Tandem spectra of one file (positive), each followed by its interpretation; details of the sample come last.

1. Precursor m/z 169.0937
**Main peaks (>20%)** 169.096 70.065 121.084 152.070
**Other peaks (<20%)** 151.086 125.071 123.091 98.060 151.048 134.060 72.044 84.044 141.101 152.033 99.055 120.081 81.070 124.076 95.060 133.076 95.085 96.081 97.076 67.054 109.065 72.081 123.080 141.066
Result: Low-mass fragments fit 125.071 C6H9N2O+, 97.076 C5H9N2+, 96.081 C6H10N+, 95.085 C7H11+, 95.060 C5H7N2+, 72.081 C4H10N+, 72.044 C3H6NO+, 70.065 C4H8N+. Often a marker: 70.065 (proline immonium); isomers are possible. RT = 0.4 min

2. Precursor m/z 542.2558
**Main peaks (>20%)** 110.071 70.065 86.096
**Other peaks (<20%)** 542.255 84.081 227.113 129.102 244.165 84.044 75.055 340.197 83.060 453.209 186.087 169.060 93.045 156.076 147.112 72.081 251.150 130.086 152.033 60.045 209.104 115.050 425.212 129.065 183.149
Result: Low-mass fragments fit 169.060 C7H9N2O3+, 129.102 C6H13N2O+, 110.071 C5H8N3+, 93.045 C5H5N2+, 86.096 C5H12N+, 84.081 C5H10N+, 84.044 C4H6NO+, 83.060 C4H7N2+, 75.055 C2H7N2O+, 70.065 C4H8N+. Often a marker: 110.071 (histidine immonium), 86.096 (leucine or isoleucine immonium), 84.081 (lysine or pipecolate immonium); isomers are possible. RT = 0.7 min

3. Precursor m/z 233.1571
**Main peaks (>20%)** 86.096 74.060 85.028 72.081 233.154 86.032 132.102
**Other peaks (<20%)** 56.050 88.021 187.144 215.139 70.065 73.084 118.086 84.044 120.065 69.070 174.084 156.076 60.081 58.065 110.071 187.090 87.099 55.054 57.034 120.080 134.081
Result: Composition C11H22NO4+; not identified further. Class: Fatty Acyls. The selected precursor is its M+1 isotope peak. RT = 0.8 min

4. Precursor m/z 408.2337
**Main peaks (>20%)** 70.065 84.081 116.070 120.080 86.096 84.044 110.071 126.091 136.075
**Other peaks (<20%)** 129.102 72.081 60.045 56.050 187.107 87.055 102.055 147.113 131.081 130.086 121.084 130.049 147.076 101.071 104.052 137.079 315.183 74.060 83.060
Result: Low-mass fragments fit 147.113 C6H15N2O2+, 147.076 C5H11N2O3+, 136.075 C8H10NO+, 131.081 C5H11N2O2+, 130.086 C6H12NO2+, 130.049 C5H8NO3+, 129.102 C6H13N2O+, 126.091 C7H12NO+, 120.080 C8H10N+, 116.070 C5H10NO2+, 110.071 C5H8N3+, 102.055 C4H8NO2+, 101.071 C4H9N2O+, 87.055 C3H7N2O+, 86.096 C5H12N+, 84.081 C5H10N+, 84.044 C4H6NO+, 72.081 C4H10N+, 70.065 C4H8N+, 60.045 C2H6NO+, 56.050 C3H6N+. Often a marker: 136.075 (tyrosine immonium), 120.080 (phenylalanine immonium), 110.071 (histidine immonium); isomers are possible. RT = 0.9 min

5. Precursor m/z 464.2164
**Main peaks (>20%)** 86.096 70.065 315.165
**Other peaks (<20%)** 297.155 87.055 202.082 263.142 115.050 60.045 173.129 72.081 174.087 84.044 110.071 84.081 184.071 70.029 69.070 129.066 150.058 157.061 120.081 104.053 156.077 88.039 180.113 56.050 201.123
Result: Ion C18H34N5O7S+, likely [M+H]+ of C18H33N5O7S; structure open. Class: Polypeptides. RT = 1.7 min.
Structure candidates for C18H33N5O7S [M+H]+, most likely first: 0.10 CCC(C)C(NC(=O)C(CO)NC(=O)C(N)CC(N)=O)C(=O)NC(CCSC)C(=O)O (in silico); 0.06 CSCCC(NC(=O)C(CC(C)C)NC(=O)C(CO)NC(=O)C(N)CC(N)=O)C(=O)O (in silico); 0.84 something else
Annotated peaks: 315.165 = C13H23N4O5+; 297.155 = C13H21N4O4+; 263.142 = C11H23N2O3S+; 202.082 = C7H12N3O4+; 201.123 = C9H17N2O3+; 184.071 = C7H10N3O3+; 180.113 = C9H14N3O+; 174.087 = C6H12N3O3+; 173.129 = C8H17N2O2+; 157.061 = C6H9N2O3+; 156.077 = C6H10N3O2+; 150.058 = C5H12NO2S+; 129.066 = C5H9N2O2+; 120.081 = C8H10N+; 115.050 = C4H7N2O2+; 110.071 = C5H8N3+; 104.053 = C4H10NS+; 88.039 = C3H6NO2+; 87.055 = C3H7N2O+; 86.096 = C5H12N+; 84.081 = C5H10N+; 84.044 = C4H6NO+; 72.081 = C4H10N+; 70.065 = C4H8N+; 70.029 = C3H4NO+; 69.070 = C5H9+; 60.045 = C2H6NO+; 56.050 = C3H6N+

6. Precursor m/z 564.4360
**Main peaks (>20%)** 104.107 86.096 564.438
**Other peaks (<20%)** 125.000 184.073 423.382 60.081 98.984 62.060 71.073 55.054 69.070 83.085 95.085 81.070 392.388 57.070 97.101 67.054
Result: Ion C30H63NO6P+, likely [M+H]+ of C30H62NO6P; structure open. Class: Glycerophospholipids. RT = 3.3 min.
Annotated peaks: 564.438 = precursor; 423.382 = C27H51O3+; 184.073 = C5H15NO4P+; 125.000 = C2H6O4P+; 104.107 = C5H14NO+; 98.984 = H4O4P+; 86.096 = C5H12N+; 69.070 = C5H9+; 62.060 = C2H8NO+; 60.081 = C3H10N+; 55.054 = C4H7+

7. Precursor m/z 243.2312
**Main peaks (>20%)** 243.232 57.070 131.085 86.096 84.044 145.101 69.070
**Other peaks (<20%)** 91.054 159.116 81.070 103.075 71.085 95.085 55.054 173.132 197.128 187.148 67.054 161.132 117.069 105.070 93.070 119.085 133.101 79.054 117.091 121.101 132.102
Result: Low-mass fragments fit 117.091 C6H13O2+, 103.075 C5H11O2+, 71.085 C5H11+, 69.070 C5H9+, 57.070 C4H9+, 55.054 C4H7+. RT = 3.4 min

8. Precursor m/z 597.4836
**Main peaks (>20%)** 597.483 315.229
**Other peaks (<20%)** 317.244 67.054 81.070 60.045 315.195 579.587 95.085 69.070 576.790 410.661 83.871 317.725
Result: Ion C37H66NaO4+, likely [M+Na]+ of C37H66O4; structure open. RT = 4.5 min.
Annotated peaks: 597.483 = precursor; 317.244 = C19H34NaO2+; 315.229 = C19H32NaO2+; 95.085 = C7H11+; 81.070 = C6H9+; 67.054 = C5H7+

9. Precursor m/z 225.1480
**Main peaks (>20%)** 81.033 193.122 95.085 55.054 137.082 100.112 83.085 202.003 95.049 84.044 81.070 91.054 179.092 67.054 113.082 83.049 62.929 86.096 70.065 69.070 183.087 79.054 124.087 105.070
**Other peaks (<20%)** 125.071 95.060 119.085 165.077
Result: Losses from the precursor: CH4O to 193.122. Low-mass fragments fit 119.085 C9H11+, 105.070 C8H9+, 100.112 C6H14N+, 95.085 C7H11+, 95.049 C6H7O+, 91.054 C7H7+, 86.096 C5H12N+, 83.085 C6H11+, 83.049 C5H7O+, 81.070 C6H9+, 81.033 C5H5O+, 79.054 C6H7+, 69.070 C5H9+, 67.054 C5H7+, 55.054 C4H7+. Often a marker: 91.054 (benzyl or tropylium), 86.096 (leucine or isoleucine immonium); isomers are possible. RT = 5.3 min

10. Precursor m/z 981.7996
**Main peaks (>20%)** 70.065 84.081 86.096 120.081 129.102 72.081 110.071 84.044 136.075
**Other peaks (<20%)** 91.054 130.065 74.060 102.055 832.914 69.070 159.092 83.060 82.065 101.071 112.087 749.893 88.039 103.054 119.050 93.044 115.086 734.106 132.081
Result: Low-mass fragments fit 159.092 C10H11N2+, 136.075 C8H10NO+, 130.065 C9H8N+, 129.102 C6H13N2O+, 120.081 C8H10N+, 110.071 C5H8N3+, 102.055 C4H8NO2+, 91.054 C7H7+, 86.096 C5H12N+, 84.081 C5H10N+, 84.044 C4H6NO+, 74.060 C3H8NO+, 72.081 C4H10N+, 70.065 C4H8N+, 69.070 C5H9+. Often a marker: 136.075 (tyrosine immonium), 120.081 (phenylalanine immonium), 110.071 (histidine immonium); isomers are possible. RT = 6.0 min

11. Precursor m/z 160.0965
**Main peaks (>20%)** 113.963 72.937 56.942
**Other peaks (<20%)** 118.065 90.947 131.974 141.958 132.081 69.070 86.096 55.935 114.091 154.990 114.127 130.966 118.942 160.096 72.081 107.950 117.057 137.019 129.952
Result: Tentative composition C7H14NO3+. Much of the strong signal is not assigned to this ion. RT = 6.5 min

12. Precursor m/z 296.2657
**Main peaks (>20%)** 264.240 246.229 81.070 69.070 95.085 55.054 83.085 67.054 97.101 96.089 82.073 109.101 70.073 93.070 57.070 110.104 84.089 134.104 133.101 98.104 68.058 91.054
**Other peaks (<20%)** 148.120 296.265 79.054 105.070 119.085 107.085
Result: Composition C19H35O2+; not identified further. Class: Fatty Acyls. The selected precursor is its M+1 isotope peak. RT = 6.7 min

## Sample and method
Sample origin: Mus musculus
MS platform: Q Exactive
Method: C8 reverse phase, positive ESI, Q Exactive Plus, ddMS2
Health: uninfected
Material: stomach tissue
Time: 89 days
Stomach position: left
Study: Mice GIMap Stomach Positive
